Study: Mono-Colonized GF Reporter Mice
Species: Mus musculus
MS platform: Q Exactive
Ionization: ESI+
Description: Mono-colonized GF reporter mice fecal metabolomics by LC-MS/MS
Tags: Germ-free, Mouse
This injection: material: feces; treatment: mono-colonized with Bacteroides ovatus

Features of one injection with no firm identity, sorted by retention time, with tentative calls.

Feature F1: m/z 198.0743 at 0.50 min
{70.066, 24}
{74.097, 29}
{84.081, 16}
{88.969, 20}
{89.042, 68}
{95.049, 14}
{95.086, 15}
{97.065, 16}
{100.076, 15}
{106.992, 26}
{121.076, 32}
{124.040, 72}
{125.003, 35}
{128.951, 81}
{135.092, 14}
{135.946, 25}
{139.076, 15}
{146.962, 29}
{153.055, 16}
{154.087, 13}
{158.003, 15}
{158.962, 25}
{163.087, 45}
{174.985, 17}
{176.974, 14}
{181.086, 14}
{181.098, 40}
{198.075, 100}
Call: The ion is C7H13NNaO4+. Another ion of the same compound would help confirm this. Much of the strong signal is not assigned to this ion.

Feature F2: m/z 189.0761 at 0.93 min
{55.055, 24} (C4H7+)
{59.050, 7} (C3H7O+)
{81.070, 5} (C6H9+)
{83.049, 17} (C5H7O+)
{83.086, 6} (C6H11+)
{85.028, 6} (C4H5O2+)
{97.065, 10} (C6H9O+ (C2H4O4 lost))
{98.060, 46}
{100.076, 16}
{101.060, 11} (C5H9O2+ (C3H4O3 lost))
{102.055, 6}
{102.091, 5}
{103.039, 16} (C4H7O3+ (C4H6O2 lost))
{109.065, 5} (C7H9O+ (CH4O4 lost))
{111.044, 39} (C6H7O2+ (C2H6O3 lost))
{111.081, 8} (C7H11O+ (CH2O4 lost))
{112.048, 5}
{125.060, 65} (C7H9O2+ (CH2O2 + H2O lost))
{125.097, 6}
{129.055, 5} (C6H9O3+ (C2H4O2 lost))
{130.058, 5}
{135.044, 9} (C8H7O2+ (3 H2O lost))
{143.070, 11} (C7H11O3+ (CH2O2 lost))
{144.066, 100}
{148.097, 7}
{153.055, 6} (C8H9O3+ (2 H2O lost))
{171.065, 8} (C8H11O4+ (H2O lost))
{172.956, 5}
Call: Ion C8H13O5+, likely [M+H]+ of C8H12O5; structure open.

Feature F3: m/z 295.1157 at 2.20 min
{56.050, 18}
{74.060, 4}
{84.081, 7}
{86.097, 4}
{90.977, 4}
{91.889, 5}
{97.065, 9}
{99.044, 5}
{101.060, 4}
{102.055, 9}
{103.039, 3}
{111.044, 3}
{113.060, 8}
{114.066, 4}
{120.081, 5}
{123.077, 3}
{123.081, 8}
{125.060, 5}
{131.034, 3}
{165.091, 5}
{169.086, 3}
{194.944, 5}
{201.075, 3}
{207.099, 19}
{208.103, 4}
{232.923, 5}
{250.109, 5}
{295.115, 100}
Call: By mass alone: 131.034 C5H7O4+, 125.060 C7H9O2+, 120.081 C8H10N+, 114.066 C4H8N3O+, 113.060 C6H9O2+, 111.044 C6H7O2+, 103.039 C4H7O3+, 102.055 C4H8NO2+, 101.060 C5H9O2+, 99.044 C5H7O2+, 97.065 C6H9O+, 86.097 C5H12N+, 84.081 C5H10N+, 74.060 C3H8NO+, 56.050 C3H6N+. Commonly read as 120.081 (phenylalanine immonium), 86.097 (leucine or isoleucine immonium), 84.081 (lysine or pipecolate immonium), though other structures fit. Formula candidates: C11H15N6O4+, score 0.08.

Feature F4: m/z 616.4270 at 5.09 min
{54.915, 5}
{57.070, 14} (C4H9+)
{59.050, 7} (C3H7O+)
{71.083, 7}
{71.086, 28} (C5H11+)
{73.000, 7}
{83.086, 7} (C6H11+)
{87.044, 16} (C4H7O2+)
{89.060, 45} (C4H9O2+)
{91.888, 14}
{94.005, 6}
{97.065, 13} (C6H9O+)
{99.044, 7} (C5H7O2+)
{103.039, 100} (C4H7O3+)
{103.076, 12} (C5H11O2+)
{111.959, 6}
{113.060, 7} (C6H9O2+)
{121.102, 7} (C9H13+)
{123.081, 7}
{133.086, 14} (C6H13O3+)
{192.912, 7}
{283.273, 7}
{307.776, 6}
{368.075, 7}
{508.658, 7}
Call: Tentative composition C29H62NO12+. Likely class: Carboxylic acids and derivatives.

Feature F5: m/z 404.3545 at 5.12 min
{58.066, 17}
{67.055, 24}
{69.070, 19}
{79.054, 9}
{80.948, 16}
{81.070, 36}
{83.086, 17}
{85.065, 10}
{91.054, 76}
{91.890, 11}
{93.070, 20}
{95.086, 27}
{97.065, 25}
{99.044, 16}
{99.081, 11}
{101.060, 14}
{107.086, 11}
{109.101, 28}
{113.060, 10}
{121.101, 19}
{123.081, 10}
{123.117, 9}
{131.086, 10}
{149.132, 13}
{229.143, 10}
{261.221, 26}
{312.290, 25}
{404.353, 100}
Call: By mass alone: 149.132 C11H17+, 131.086 C10H11+, 123.117 C9H15+, 121.101 C9H13+, 113.060 C6H9O2+, 109.101 C8H13+, 107.086 C8H11+, 101.060 C5H9O2+, 99.081 C6H11O+, 99.044 C5H7O2+, 97.065 C6H9O+, 95.086 C7H11+, 93.070 C7H9+, 91.054 C7H7+, 85.065 C5H9O+, 83.086 C6H11+, 81.070 C6H9+, 79.054 C6H7+, 69.070 C5H9+, 67.055 C5H7+, 58.066 C3H8N+. Commonly read as 91.054 (benzyl or tropylium), though other structures fit.

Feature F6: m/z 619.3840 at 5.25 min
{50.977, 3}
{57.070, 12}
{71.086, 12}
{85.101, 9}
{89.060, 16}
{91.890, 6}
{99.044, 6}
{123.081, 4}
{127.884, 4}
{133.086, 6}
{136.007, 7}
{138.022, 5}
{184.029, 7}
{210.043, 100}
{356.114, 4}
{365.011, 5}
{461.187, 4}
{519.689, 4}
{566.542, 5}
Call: By mass alone: 133.086 C6H13O3+, 99.044 C5H7O2+, 89.060 C4H9O2+, 85.101 C6H13+, 71.086 C5H11+, 57.070 C4H9+. Commonly read as 89.060 (polyethylene glycol unit), though other structures fit.

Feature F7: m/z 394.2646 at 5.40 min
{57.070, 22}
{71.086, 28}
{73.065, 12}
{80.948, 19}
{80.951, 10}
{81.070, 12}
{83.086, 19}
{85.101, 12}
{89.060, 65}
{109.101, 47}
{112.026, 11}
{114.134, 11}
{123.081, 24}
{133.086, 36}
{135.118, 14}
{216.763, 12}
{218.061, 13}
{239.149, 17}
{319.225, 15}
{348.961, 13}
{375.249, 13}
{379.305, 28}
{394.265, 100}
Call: Ion C21H38NaO5+, likely [M+Na]+ of C21H38O5; structure open. What was isolated is the M+1 isotope of that ion.
